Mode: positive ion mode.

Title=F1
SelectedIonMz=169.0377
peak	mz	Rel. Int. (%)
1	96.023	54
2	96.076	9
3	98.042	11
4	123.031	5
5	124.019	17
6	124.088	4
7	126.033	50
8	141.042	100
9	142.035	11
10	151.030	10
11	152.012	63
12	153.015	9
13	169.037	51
Tentative composition C5H5N4O3+. Retention time: 0.3 min.

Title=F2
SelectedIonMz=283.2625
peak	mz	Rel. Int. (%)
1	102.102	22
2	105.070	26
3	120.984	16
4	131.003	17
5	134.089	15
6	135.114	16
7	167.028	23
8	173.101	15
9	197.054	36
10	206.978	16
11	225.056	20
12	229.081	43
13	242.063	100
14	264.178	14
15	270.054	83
Low-mass fragments fit 102.102 C4H12N3+. No confident formula. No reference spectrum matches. Retention time: 3.8 min.

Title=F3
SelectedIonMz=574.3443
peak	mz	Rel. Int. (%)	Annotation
1	126.025	100
2	161.135	32	C9H21S+
3	171.121	25	C10H19S+
4	185.134	23
5	199.149	20	C15H19+
6	213.162	19	C16H21+
7	236.054	25
8	248.096	19	C10H18NO4S+
9	250.116	20
10	253.191	34
11	264.088	18
12	321.255	18
13	340.150	18
14	377.282	28	C27H37O+ (C2H15NO7S lost)
15	438.235	20
16	502.294	46
17	520.303	73
18	521.303	23
Ion formula C29H52NO8S+; adduct and structure open. Class: Steroids and steroid derivatives. (p = 1.00). Retention time: 3.9 min.

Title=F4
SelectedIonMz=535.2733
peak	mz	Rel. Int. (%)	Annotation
1	126.025	18
2	148.006	82
3	227.145	17
4	319.239	12
5	337.251	44
6	338.250	10
7	377.240	12
8	395.252	39	C24H36NaO3+ (C3H8O4S lost)
9	413.222	11
10	413.266	34
11	462.263	100
12	463.267	46
13	480.269	19
14	484.247	85
15	500.210	15
16	502.257	72
17	518.226	14
18	520.261	26
Tentative composition C27H44NaO7S+. This ion alone may not settle the call. (p = 0.71). Retention time: 4.3 min.

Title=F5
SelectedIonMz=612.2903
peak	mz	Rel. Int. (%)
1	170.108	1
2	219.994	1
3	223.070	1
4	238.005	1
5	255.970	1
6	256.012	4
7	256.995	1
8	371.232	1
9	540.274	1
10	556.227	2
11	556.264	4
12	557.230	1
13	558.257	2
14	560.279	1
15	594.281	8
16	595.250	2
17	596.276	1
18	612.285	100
Neutral losses: H2O to 594.281, 3 H2O to 558.257, C4H8 to 556.227. Candidate ion formulas, none certain: C30H47NO10P+, score 0.66; C32H42N3O9+, score 0.18. The first would be C30H46NO10P as [M+H]+. If C30H47NO10P+: fragment formulas: 594.281 C30H45NO9P+, 558.257 C30H41NO7P+, 556.264 C27H43NO9P+, 556.227 C26H39NO10P+, 540.274 C27H43NO8P+, 371.232 C20H36O4P+. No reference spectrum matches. Retention time: 4.4 min.

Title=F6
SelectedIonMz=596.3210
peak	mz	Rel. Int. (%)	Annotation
1	148.008	100
2	173.991	10
3	204.033	10	C7H10NO4S+
4	253.201	9
5	391.299	7
6	409.302	7
7	417.279	8
8	524.263	23
9	525.280	9	C26H46NaO7S+ (C3H5NO lost)
10	542.291	69
11	543.246	10
12	543.294	32
13	544.285	9	C25H47NNaO8S+ (C4H4 lost)
14	560.221	7
15	560.299	30
16	561.305	13
17	578.307	17	C29H49NNaO7S+ (H2O lost)
18	596.326	11	C29H51NNaO8S+ (precursor)
Tentative composition C29H51NNaO8S+. (p = 0.70). Retention time: 4.4 min.
Chance of each structure for C29H51NO8S [M+Na]+: CC(CCC(O)C(C)C(=O)NCCS(=O)(=O)O)C1CCC2C3C(O)CC4CC(O)CCC4(C)C3CC(O)C12C (0.10); something else (0.90)

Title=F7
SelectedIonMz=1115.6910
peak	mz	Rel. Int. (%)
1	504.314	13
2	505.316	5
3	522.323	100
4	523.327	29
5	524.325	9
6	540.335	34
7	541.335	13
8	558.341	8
Ion formula C58H103N2O14S2+; adduct and structure open. Much of the strong signal is not assigned to this ion. Retention time: 4.8 min.

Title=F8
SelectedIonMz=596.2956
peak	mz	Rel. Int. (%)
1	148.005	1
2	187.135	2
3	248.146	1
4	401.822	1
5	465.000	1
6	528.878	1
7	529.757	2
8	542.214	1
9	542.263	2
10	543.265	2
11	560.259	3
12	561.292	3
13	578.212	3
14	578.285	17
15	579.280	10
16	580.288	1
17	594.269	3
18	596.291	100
Neutral losses: H2O to 578.285, 3 H2O to 542.263. No confident formula. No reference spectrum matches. Retention time: 4.9 min.

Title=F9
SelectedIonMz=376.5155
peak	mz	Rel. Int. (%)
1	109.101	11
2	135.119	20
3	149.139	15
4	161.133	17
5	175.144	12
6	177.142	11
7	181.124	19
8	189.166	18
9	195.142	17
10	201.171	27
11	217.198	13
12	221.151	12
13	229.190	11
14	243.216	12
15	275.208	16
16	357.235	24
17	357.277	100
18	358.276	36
Low-mass fragments fit 149.139 C5H17N4O+, 109.101 C8H13+. No confident formula. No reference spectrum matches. Retention time: 5.5 min.

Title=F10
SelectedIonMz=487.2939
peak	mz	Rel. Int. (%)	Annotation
1	262.987	6
2	263.049	49
3	264.051	11
4	319.110	100	C17H20O4P+ (C12H24 lost)
5	320.112	12
6	337.128	4
7	375.106	5
8	375.171	65	C21H28O4P+ (C8H16 lost)
9	376.175	19
10	377.143	4
11	377.179	4
12	431.234	10	C25H36O4P+ (C4H8 lost)
13	432.231	6
14	485.115	17
[M+H]+ of C29H43O4P; best candidate, uncertain: CC(C)(C)c1cc2c(c(C(C)(C)C)c1)OP(=O)(O)Oc1c(cc(C(C)(C)C)cc1C(C)(C)C)C2. Class: Organic phosphoric acids and derivatives. (p = 0.58). Retention time: 7.0 min.
Chance of each structure for C29H43O4P [M+H]+: CC(C)(C)c1cc2c(c(C(C)(C)C)c1)OP(=O)(O)Oc1c(cc(C(C)(C)C)cc1C(C)(C)C)C2 (0.58); something else (0.42)

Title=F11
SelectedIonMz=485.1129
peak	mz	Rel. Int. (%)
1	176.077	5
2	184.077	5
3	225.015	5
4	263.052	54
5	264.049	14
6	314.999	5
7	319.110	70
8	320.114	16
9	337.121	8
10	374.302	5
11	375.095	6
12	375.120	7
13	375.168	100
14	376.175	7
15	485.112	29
Tentative composition C23H21F3N2NaO3S+. This ion alone may not settle the call. (p = 0.86). Retention time: 7.1 min.

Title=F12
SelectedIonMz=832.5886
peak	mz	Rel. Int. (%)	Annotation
1	146.982	20	C2H5NaO4P+
2	184.023	6
3	184.045	6
4	184.075	100
5	627.511	4
6	649.520	20
7	650.512	9
8	773.505	12	C43H75NaO8P+ (C3H9N lost)
Tentative composition C46H84NNaO8P+. Class: Glycerophospholipids. (p = 0.61). Retention time: 7.5 min.

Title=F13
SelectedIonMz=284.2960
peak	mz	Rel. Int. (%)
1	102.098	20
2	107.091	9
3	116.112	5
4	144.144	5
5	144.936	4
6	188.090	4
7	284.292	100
Tentative composition C18H38NO+. A better scan would help confirm this. Retention time: 7.7 min.

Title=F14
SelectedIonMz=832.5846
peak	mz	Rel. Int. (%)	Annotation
1	146.982	14	C2H5NaO4P+
2	184.076	100	C12H10NO+
3	185.076	5
4	649.511	14
5	650.457	5
6	650.518	9
7	651.531	6
8	652.602	6
9	773.515	12	C43H75NaO8P+ (C3H9N lost)
10	832.594	8
Tentative composition C46H84NNaO8P+. Class: Glycerophospholipids. (p = 0.61). Retention time: 8.0 min.

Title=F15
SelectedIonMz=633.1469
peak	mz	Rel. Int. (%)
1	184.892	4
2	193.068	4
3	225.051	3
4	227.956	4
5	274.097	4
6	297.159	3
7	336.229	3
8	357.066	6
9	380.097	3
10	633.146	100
Likely siloxane background ion. A better scan would help confirm this. (p = 0.93). Retention time: 8.1 min.

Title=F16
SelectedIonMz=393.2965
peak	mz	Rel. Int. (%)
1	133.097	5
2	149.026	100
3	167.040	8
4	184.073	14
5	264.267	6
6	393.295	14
Tentative composition C22H42NaO4+. A better scan would help confirm this. Much of the strong signal is not assigned to this ion. Retention time: 8.1 min.

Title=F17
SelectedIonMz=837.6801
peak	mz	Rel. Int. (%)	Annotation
1	125.000	4	C2H6O4P+
2	146.983	11	C4H4O4P+
3	184.075	100	C12H10NO+
4	185.078	9
5	652.600	5	C44H78NO2+ (C5H16NO4P lost)
6	654.551	6
7	654.612	14
8	655.634	6
9	778.623	8
10	782.572	4
11	835.683	4
Likely formula C49H93N2O6P ([M+H]+, ion C49H94N2O6P+). (p = 0.76). Retention time: 8.2 min.

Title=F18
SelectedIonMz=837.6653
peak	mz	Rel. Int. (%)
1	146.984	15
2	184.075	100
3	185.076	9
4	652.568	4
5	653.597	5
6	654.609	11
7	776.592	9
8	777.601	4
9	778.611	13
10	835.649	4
Tentative composition C47H93N2NaO6P+. What was isolated is the M+2 isotope of that ion. (p = 0.52). Retention time: 8.4 min.

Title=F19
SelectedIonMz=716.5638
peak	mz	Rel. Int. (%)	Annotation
1	184.073	7
2	252.269	21	C17H34N+
3	253.273	4
4	264.270	100	C18H34N+
5	265.270	13
6	272.261	5
7	282.278	11	C18H36NO+
8	506.497	5	C33H64NO2+
9	507.500	4
10	518.489	15	C34H64NO2+ (C6H14O7 lost)
11	519.488	5	C38H63+ (C2H15NO9 lost)
12	520.501	5
13	536.489	6
A weak lead: HexCer 34:1;O3, C40H77NO9, [M+H]+. (p = 0.70). Retention time: 8.5 min.

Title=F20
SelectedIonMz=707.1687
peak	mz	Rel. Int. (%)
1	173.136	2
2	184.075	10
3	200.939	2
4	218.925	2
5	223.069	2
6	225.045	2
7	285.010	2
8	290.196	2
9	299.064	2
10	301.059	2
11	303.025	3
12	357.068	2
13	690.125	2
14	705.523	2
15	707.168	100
Likely siloxane background ion. A better scan would help confirm this. (p = 0.93). Retention time: 8.5 min.

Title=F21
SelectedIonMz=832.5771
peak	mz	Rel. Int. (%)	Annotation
1	146.985	31	C4H4O4P+
2	184.073	100	C5H15NO4P+
3	185.061	4	C12H9O2+
4	216.932	5
5	341.306	6	C21H41O3+
6	627.505	6
7	649.522	29
8	650.523	12
9	652.543	4
10	652.607	9
11	773.429	5
12	773.510	8	C45H74O8P+ (C3H9N lost)
13	776.585	4
14	777.510	4
15	832.586	15	C48H83NO8P+ (precursor)
A weak lead: PC 40:7, C48H82NO8P, [M+H]+. (p = 0.56). Retention time: 8.5 min.

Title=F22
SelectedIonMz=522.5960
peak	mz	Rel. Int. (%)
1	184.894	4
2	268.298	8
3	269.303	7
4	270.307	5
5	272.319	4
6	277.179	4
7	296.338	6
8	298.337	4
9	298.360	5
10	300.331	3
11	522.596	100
Tentative composition C36H76N+. Retention time: 8.6 min.

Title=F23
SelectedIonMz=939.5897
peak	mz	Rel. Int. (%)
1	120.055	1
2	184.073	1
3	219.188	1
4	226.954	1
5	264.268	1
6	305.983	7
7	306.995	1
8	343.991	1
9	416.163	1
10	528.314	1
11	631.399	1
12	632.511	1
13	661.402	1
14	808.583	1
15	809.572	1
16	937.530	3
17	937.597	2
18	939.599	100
A weak lead: PI 40:3, C49H89O13P, [M+Na]+. A better scan would help confirm this. (p = 0.69). Retention time: 8.6 min.

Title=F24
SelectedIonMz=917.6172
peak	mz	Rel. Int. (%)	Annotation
1	146.980	11
2	259.170	14	C17H23O2+
3	260.190	10
4	415.175	88	C23H27O7+
5	416.175	33
6	471.236	73	C27H35O7+
7	472.244	32
8	527.297	100	C31H43O7+
9	528.308	37
10	563.231	28	C32H35O9+
11	581.240	30	C32H37O10+
12	583.364	17	C35H51O7+
13	619.296	16
14	637.295	16	C36H45O10+
15	638.303	14
16	675.347	16	C40H51O9+
17	693.376	12
18	731.428	13
[M+H]+ of C56H84O10; best candidate, uncertain: CC(C)(C)c1cc(CCC(=O)OCC(CO)(COC(=O)CCc2cc(C(C)(C)C)c(O)c(C(C)(C)C)c2)COC(=O)CCc2cc(C(C)(C)C)c(O)c(C(C)(C)C)c2)cc(C(C)(C)C)c1O. A better scan would help confirm this. (p = 0.67). Retention time: 8.6 min.
Chance of each structure for C56H84O10 [M+H]+: CC(C)(C)c1cc(CCC(=O)OCC(CO)(COC(=O)CCc2cc(C(C)(C)C)c(O)c(C(C)(C)C)c2)COC(=O)CCc2cc(C(C)(C)C)c(O)c(C(C)(C)C)c2)cc(C(C)(C)C)c1O (0.67); something else (0.33)

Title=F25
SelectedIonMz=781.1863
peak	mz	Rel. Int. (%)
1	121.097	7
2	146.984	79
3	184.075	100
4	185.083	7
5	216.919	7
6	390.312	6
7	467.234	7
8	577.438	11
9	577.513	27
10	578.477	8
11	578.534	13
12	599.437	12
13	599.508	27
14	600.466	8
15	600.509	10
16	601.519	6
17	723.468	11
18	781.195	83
Likely siloxane background ion. A better scan would help confirm this. (p = 0.93). Retention time: 8.9 min.

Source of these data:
Source given for the study: animalia
Acquired on: maXis
Preparation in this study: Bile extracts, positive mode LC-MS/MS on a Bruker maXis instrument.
Method: positive mode LC-MS/MS, maXis
Material: bile
Dataset: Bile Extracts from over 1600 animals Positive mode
